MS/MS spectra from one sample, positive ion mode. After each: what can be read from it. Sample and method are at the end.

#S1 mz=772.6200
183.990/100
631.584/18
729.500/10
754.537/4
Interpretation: Best ion formula, uncertain: C44H87NO7P+. This scan alone may not settle the call. RT 60.9 min.

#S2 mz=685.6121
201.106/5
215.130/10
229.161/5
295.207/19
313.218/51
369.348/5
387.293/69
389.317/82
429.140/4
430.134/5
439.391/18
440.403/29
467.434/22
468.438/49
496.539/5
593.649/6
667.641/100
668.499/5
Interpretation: Composition C45H81O4+; not identified further. This scan alone may not settle the call. Some main peaks are unassigned, so the spectrum may be mixed. RT 60.2 min.

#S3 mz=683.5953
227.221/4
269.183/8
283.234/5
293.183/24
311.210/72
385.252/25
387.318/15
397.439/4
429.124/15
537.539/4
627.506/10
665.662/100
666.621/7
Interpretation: Best ion formula, uncertain: C45H79O4+. This scan alone may not settle the call. Some main peaks are unassigned, so the spectrum may be mixed. RT 59.5 min.

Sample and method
Species: Homo sapiens
Mass spectrometer: LTQ Orbitrap Velos
Preparation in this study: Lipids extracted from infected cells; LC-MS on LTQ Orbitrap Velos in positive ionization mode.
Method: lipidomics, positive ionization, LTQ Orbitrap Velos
Treatment: icSARS-CoV delta ORF6 mutant infection
Dose: MOI 5
Strain: 2B4
Time: 0 h post-infection
Material: cells
Project: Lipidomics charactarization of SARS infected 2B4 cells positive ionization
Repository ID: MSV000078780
